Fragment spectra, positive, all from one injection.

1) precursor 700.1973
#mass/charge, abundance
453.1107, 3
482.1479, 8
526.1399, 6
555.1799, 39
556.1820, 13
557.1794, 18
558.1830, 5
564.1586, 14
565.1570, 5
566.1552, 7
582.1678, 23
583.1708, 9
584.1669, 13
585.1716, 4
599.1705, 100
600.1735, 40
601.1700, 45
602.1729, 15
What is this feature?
Formula candidates: C26H38NO21+ (100% of fragment height). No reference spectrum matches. Retention 427 s.

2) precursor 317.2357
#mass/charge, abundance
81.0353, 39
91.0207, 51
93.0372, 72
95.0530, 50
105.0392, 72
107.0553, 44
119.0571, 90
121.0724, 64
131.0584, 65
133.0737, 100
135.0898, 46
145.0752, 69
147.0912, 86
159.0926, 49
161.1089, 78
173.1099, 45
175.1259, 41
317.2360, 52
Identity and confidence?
Fragments with one fitting formula: 147.0912 C9H11N2+. No formula scored well. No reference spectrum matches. Retention 437 s.

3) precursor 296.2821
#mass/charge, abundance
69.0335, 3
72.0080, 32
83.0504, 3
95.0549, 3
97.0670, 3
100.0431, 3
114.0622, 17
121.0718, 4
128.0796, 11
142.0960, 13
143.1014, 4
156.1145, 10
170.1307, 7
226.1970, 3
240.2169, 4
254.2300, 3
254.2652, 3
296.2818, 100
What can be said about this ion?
Mass differences fit C4H8 to 240.2169. Fragments with one fitting formula: 83.0504 C5H7O+, 72.0080 C2H2NO2+. No formula scored well. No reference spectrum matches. Retention 440 s.

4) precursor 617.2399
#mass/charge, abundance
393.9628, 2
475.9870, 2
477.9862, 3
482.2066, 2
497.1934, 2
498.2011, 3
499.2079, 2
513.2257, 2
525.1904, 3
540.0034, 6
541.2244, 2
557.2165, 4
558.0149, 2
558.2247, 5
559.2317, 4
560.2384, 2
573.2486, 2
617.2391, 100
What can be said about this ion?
Mass differences fit C2H4O2 to 557.2165. No formula scored well. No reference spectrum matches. Retention 445 s.

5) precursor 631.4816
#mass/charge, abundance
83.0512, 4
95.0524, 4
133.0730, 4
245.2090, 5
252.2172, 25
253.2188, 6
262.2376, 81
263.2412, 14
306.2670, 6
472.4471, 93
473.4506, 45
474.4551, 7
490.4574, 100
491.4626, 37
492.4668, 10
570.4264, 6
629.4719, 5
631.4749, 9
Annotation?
Ion formula probably C34H68N2O6P+. Confidence 0.57. Retention 447 s.
Peak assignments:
- 245.2090 = C14H29O3+
- 262.2376 = C14H32NO3+
- 490.4574 = C32H60NO2+
- 570.4264 = C32H61NO5P+ (loss of C2H7NO)

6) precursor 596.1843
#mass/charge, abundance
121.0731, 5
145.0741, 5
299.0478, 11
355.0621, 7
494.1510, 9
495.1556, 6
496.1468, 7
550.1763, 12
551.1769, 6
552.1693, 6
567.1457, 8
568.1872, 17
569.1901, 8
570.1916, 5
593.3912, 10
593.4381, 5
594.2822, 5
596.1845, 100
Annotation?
Mass differences fit CO to 568.1872, CH2O2 to 550.1763. No formula scored well. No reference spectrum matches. Retention 449 s.

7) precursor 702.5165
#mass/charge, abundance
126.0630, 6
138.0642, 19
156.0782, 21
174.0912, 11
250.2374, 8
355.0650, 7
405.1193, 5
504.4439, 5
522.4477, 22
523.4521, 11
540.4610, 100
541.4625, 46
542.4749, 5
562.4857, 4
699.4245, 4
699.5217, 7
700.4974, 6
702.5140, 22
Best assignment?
Mass differences fit C6H10O5 to 540.4610, C6H12O6 to 522.4477. No formula scored well. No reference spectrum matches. Retention 451 s.

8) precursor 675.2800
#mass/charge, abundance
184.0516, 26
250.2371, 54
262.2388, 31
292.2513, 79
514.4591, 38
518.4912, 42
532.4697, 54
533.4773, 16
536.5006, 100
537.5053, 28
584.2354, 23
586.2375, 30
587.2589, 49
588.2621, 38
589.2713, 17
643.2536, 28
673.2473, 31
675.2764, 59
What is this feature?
Ion formula probably C37H40N4NaO7+. Another ion of the same compound would help confirm this. Retention 462 s.

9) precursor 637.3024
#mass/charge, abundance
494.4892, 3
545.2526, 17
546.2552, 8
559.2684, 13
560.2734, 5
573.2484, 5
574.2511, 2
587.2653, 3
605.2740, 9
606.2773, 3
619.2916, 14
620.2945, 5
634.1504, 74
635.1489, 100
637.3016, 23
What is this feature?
Ion formula probably C37H41N4O6+. Some main peaks are unassigned, so the spectrum may be mixed. Retention 467 s.

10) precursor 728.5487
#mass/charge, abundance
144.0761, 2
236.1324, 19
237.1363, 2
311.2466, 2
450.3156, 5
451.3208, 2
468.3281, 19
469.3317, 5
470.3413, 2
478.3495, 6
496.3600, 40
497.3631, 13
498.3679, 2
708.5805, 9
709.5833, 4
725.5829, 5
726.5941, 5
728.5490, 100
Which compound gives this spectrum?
Ion formula probably C44H74NO7+. Retention 499 s.
Peak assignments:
- 468.3281 = C26H46NO6+
- 478.3495 = C28H48NO5+
- 496.3600 = C28H50NO6+
- 728.5490 = precursor

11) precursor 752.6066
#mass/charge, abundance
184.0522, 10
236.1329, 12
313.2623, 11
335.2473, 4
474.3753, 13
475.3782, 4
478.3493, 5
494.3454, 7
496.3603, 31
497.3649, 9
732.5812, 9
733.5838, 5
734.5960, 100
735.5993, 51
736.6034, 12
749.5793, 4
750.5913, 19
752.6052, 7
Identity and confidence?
Ion formula probably C44H82NO8+. This spectrum alone may not be enough to confirm it. Confidence 0.52. Retention 513 s.
Peak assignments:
- 474.3753 = C26H52NO6+
- 494.3454 = C28H48NO6+
- 496.3603 = C28H50NO6+
- 734.5960 = C44H80NO7+ (loss of H2O)
- 752.6052 = precursor

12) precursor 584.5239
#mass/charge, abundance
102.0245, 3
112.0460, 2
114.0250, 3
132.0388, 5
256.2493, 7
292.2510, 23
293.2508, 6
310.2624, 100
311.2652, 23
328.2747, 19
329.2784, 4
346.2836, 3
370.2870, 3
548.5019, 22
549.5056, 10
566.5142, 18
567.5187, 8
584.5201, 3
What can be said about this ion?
Formula candidates: C37H66N3O2+ (51% of fragment height). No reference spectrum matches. Retention 518 s.

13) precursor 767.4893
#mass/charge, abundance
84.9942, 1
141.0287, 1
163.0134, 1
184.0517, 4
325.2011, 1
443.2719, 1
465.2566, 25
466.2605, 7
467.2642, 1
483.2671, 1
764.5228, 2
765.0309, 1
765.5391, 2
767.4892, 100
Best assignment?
Ion formula probably C40H73NaO10P+. Retention 541 s.
Peak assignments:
- 163.0134 = C3H9NaO4P+
- 767.4892 = precursor

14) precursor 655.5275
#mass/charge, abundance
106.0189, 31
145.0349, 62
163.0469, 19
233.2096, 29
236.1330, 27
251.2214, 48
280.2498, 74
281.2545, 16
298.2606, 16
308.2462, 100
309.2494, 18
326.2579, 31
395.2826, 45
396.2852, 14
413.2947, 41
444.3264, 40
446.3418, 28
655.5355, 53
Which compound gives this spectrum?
The ion is C37H71N2O7+. Another ion of the same compound would help confirm this. Retention 552 s.

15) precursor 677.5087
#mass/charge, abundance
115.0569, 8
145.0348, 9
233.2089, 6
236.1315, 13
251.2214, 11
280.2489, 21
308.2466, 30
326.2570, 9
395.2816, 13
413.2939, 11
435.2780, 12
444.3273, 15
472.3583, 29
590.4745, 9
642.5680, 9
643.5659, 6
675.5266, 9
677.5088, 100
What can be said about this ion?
Likely formula C37H70N2O7 ([M+Na]+, ion C37H70N2NaO7+). A better scan would help confirm this. Confidence 0.91. Retention 553 s.
Structure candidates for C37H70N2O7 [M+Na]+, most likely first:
- CC(C)CCCCCCCCCCCC(=O)OC(CCCCCCCCCCCC(C)C)CC(=O)NCC(=O)NC(CO)C(=O)O, p=0.43
- NAGlySer 15:0/17:0, CCCCCCCCCCCCCCC(=O)OC(CCCCCCCC)CCCCCCCC(=O)NCC(=O)NC(CO)C(=O)O, p=0.06
- CCCC(C)CCCCCCCCCC(CC(=O)NCC(=O)NC(CO)C(=O)O)OC(=O)CCCCCCCCCCCC(C)C, p=0.04
- none of these, p=0.47
Peak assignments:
- 233.2089 = C13H29O3+
- 395.2816 = C23H39O5+
- 444.3273 = C22H47NNaO6+
- 472.3583 = C24H51NNaO6+
- 677.5088 = precursor

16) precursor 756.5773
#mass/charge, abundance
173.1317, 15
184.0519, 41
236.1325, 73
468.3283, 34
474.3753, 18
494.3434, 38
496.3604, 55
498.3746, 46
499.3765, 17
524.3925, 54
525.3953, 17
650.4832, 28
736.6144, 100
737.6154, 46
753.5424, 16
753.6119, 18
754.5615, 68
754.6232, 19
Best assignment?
No formula scored well. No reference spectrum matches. Retention 569 s.

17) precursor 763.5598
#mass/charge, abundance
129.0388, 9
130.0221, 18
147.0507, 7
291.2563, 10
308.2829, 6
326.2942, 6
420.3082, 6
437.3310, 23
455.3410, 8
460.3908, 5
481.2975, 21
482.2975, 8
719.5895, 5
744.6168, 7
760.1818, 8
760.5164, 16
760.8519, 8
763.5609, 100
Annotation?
No formula scored well. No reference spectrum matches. Retention 594 s.

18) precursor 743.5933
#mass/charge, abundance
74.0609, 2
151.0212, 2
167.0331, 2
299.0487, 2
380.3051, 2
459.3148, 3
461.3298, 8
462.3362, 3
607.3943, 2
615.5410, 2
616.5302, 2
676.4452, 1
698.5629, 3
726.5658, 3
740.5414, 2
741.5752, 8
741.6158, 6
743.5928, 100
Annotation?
Mass differences fit CH3NO to 698.5629. Fragments with one fitting formula: 74.0609 C3H8NO+. No formula scored well. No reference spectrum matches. Retention 631 s.

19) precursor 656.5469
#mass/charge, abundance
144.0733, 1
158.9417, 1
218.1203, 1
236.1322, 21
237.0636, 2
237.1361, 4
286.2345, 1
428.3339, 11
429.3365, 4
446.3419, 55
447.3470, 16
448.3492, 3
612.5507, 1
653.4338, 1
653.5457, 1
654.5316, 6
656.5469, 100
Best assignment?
The ion is C38H74NO7+. Retention 671 s.

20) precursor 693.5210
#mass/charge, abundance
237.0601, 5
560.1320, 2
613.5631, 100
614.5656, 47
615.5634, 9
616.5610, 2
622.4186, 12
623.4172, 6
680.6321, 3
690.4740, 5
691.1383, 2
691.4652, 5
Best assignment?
Likely inorganic or metal-containing ion. Confidence 0.80. Retention 675 s.

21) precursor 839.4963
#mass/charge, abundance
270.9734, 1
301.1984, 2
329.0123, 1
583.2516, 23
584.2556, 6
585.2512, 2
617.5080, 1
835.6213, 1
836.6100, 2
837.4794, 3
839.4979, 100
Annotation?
Ion formula probably C46H72NaO12+. Confidence 0.85. Retention 695 s.
Peak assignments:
- 583.2516 = C30H40NaO10+
- 839.4979 = precursor

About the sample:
Organism or sample type: Rivulariaceae (cyanobacteria)
MS platform: maXis
Method: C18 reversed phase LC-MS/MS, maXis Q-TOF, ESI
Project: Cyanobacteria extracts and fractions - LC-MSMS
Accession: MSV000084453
